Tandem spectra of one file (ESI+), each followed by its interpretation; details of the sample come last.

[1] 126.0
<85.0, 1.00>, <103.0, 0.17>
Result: Reads as calcium adduct ion (CaC3H4NO2+). This scan alone may not settle the call. (p = 0.70). Retention 283 s.

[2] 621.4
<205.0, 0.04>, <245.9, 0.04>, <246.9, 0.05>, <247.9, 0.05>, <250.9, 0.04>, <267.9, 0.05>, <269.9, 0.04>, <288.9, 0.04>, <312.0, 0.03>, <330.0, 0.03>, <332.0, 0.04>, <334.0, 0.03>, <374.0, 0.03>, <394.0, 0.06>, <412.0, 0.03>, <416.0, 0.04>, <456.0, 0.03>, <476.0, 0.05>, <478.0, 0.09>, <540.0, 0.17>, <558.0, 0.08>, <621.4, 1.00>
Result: Ion formula C30H62NaO11+; adduct and structure open. Another ion of the same compound would help confirm this. Retention 291 s.

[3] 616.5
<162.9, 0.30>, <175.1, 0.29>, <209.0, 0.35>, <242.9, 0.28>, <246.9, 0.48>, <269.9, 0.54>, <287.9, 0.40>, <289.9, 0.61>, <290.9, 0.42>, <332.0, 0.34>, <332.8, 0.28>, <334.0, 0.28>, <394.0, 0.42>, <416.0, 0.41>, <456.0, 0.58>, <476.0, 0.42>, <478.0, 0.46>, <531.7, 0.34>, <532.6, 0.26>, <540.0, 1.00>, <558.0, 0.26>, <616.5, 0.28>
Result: Ion formula C30H66NO11+; adduct and structure open. This scan alone may not settle the call. Retention 293 s.

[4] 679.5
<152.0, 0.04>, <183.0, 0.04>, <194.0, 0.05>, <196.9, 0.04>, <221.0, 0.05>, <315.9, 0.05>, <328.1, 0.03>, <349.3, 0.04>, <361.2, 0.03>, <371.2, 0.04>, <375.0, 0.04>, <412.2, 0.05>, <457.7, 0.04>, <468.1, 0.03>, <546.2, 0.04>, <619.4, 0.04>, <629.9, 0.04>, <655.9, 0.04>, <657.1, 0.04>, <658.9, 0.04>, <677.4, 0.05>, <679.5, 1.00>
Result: Best ion formula, uncertain: C33H68NaO12+. Another ion of the same compound would help confirm this. Retention 306 s.

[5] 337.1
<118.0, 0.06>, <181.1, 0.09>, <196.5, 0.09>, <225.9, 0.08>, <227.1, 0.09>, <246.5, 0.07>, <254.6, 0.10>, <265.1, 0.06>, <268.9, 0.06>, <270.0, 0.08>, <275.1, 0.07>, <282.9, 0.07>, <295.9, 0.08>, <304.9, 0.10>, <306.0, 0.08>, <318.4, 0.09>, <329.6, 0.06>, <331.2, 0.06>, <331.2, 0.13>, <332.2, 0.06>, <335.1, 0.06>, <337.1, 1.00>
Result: Ion formula C20H17O5+; adduct and structure open. This scan alone may not settle the call. Retention 307 s.

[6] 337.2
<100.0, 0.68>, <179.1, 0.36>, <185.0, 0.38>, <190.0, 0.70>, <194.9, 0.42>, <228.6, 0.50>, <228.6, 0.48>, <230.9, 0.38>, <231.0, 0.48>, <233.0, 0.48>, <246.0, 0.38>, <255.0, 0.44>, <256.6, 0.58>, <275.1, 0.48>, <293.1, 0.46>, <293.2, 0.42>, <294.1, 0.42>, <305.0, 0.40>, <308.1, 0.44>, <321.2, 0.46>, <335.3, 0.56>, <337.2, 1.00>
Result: Best ion formula, uncertain: C20H33O4+. This scan alone may not settle the call. Retention 320 s.

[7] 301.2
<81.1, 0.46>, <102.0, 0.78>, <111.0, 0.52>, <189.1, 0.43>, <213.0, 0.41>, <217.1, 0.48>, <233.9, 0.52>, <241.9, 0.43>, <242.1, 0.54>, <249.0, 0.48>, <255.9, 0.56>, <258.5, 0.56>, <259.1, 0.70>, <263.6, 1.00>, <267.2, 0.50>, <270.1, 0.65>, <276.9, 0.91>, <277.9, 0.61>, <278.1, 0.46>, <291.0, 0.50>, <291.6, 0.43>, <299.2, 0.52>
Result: Best ion formula, uncertain: C17H26NaO3+. Another ion of the same compound would help confirm this. Retention 324 s.

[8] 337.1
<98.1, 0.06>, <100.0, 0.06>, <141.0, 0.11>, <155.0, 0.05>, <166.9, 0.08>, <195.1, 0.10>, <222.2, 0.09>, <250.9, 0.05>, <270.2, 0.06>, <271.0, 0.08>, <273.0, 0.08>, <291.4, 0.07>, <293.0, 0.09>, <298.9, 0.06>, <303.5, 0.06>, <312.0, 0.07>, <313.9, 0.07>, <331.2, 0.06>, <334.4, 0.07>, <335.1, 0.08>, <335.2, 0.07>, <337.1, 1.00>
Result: Ion formula C18H18NaO5+; adduct and structure open. Another ion of the same compound would help confirm this. Retention 333 s.

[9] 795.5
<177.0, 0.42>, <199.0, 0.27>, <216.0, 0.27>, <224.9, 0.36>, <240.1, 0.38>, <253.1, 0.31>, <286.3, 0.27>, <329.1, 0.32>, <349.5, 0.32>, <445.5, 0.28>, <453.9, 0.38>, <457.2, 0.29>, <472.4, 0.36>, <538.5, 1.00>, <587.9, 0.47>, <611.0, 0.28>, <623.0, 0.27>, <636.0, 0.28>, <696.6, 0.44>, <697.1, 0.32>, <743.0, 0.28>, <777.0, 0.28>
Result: Best ion formula, uncertain: C39H80NaO14+. Another ion of the same compound would help confirm this. Retention 338 s.

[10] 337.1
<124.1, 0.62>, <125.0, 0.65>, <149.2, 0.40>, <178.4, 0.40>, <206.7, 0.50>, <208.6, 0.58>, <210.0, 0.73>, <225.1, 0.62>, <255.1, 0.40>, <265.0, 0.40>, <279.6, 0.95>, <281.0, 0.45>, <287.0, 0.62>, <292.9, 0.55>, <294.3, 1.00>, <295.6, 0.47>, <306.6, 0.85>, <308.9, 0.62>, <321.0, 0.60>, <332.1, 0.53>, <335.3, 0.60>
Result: Best ion formula, uncertain: C20H18O3P+. Possibly formed in the source. Retention 339 s.

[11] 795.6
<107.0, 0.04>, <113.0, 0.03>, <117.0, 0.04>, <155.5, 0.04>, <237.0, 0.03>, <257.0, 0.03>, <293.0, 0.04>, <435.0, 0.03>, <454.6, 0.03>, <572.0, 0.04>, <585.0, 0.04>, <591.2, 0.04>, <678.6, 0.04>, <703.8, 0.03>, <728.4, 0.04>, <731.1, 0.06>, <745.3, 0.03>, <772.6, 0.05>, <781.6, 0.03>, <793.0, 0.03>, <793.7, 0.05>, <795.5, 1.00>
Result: Best ion formula, uncertain: C43H81NaO9P+. Another ion of the same compound would help confirm this. Retention 343 s.

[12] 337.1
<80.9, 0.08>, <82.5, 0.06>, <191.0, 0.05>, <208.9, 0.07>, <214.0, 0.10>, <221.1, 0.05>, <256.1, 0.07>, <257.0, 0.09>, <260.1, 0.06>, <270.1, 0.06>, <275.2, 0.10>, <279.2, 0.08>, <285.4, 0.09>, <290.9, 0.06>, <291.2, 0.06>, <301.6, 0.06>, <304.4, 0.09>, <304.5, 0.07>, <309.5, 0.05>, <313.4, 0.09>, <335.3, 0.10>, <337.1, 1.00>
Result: Best ion formula, uncertain: C18H18NaO5+. Another ion of the same compound would help confirm this. Retention 347 s.

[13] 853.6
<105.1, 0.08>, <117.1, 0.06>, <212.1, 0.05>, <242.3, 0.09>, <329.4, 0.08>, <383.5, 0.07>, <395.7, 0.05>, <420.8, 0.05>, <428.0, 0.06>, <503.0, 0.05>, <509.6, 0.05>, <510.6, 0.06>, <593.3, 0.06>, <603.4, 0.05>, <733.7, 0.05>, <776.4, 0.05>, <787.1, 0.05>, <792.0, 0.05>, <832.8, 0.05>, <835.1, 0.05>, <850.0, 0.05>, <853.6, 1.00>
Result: Best ion formula, uncertain: C42H86NaO15+. Another ion of the same compound would help confirm this. Retention 354 s.

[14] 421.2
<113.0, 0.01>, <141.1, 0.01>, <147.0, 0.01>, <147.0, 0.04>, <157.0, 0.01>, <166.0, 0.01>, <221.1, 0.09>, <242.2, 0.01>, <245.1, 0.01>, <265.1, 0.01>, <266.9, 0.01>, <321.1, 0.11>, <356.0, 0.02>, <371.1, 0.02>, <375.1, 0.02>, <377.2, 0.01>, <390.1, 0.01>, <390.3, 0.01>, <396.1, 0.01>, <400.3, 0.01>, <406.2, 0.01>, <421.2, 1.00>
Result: Ion formula C18H39NaO7P+; adduct and structure open. This scan alone may not settle the call. Retention 356 s.

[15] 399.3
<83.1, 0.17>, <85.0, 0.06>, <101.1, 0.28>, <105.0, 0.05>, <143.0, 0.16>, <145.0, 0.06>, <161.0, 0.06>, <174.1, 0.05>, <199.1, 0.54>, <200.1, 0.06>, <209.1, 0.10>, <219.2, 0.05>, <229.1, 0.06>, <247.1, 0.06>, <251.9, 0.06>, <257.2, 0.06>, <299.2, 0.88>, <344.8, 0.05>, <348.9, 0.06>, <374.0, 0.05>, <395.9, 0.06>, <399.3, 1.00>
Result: Best ion formula, uncertain: C18H40O7P+. This scan alone may not settle the call. Retention 356 s.

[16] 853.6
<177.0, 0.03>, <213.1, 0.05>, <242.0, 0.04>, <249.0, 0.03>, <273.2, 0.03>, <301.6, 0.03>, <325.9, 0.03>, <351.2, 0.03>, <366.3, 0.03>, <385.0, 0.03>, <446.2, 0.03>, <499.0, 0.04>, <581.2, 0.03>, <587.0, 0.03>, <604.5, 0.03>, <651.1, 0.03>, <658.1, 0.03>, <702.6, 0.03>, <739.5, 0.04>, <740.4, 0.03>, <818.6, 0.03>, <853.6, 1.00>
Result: Ion formula C42H86NaO15+; adduct and structure open. Another ion of the same compound would help confirm this. Retention 356 s.

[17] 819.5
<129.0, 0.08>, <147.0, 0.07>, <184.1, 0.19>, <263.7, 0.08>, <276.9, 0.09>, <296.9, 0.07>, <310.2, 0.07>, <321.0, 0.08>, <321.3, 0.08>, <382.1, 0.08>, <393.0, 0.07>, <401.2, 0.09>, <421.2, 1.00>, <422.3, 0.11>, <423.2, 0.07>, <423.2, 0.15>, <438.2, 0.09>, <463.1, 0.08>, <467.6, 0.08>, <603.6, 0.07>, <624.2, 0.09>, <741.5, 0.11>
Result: Ion formula C36H78NaO14P2+; adduct and structure open. This scan alone may not settle the call. (p = 0.95). Retention 356 s.

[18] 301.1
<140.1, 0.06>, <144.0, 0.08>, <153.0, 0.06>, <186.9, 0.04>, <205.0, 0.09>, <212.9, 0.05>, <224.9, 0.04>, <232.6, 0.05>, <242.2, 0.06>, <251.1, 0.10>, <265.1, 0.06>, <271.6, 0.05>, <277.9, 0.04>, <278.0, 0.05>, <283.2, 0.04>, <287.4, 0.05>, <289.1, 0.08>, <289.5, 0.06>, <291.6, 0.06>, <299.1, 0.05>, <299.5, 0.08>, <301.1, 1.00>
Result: Best ion formula, uncertain: C16H22NaO4+. This scan alone may not settle the call. Retention 364 s.

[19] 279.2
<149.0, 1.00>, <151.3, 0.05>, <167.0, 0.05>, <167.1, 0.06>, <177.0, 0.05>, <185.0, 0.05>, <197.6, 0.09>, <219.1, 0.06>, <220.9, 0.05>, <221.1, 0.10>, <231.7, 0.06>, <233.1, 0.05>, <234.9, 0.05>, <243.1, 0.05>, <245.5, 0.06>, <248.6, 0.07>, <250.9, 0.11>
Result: C16H23O4+; most likely C16H22O4 as [M+H]+. No structure assigned. This scan alone may not settle the call. (p = 0.82). Retention 365 s.
Candidates for C16H22O4 [M+H]+, with the chance of each: Diisobutyl phthalate, CC(C)COC(=O)c1ccccc1C(=O)OCC(C)C: 0.06 | Dibutyl phthalate, CCCCOC(=O)c1ccccc1C(=O)OCCCC: 0.05 | Dibutyl terephthalate, CCCCOC(=O)c1ccc(C(=O)OCCCC)cc1: 0.03 | none of these: 0.86

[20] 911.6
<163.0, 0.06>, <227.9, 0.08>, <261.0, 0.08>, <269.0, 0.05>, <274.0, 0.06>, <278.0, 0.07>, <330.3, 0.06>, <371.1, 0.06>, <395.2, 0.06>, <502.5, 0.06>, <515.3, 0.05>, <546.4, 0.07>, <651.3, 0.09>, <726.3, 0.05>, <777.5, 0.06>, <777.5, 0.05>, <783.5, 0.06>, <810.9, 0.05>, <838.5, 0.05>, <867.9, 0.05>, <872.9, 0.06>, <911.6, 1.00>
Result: Ion formula C45H92NaO16+; adduct and structure open. Another ion of the same compound would help confirm this. Retention 371 s.

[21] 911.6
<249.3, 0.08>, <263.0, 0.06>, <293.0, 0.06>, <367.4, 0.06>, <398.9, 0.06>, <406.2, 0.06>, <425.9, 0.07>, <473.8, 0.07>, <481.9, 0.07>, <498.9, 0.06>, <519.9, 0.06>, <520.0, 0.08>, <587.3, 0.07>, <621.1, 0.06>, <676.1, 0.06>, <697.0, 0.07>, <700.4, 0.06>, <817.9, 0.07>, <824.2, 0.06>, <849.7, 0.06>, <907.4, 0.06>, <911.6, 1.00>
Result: Ion formula C45H92NaO16+; adduct and structure open. Another ion of the same compound would help confirm this. Retention 372 s.

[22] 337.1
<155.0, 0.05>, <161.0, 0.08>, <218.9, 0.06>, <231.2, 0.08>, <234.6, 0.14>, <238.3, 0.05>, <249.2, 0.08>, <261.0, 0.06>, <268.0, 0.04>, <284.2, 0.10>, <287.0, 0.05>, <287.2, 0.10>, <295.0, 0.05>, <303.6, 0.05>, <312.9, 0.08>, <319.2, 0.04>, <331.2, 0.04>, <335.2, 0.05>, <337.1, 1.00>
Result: Best ion formula, uncertain: C20H17O5+. Possibly formed in the source. Retention 381 s.

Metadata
Mass spectrometer: impact
Study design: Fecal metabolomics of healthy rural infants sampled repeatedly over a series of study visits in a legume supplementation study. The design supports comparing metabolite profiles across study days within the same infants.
Run type: blank
Method: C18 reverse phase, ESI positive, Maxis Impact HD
Title: Malawi Legume Study
Tags: Stool, metabolomics
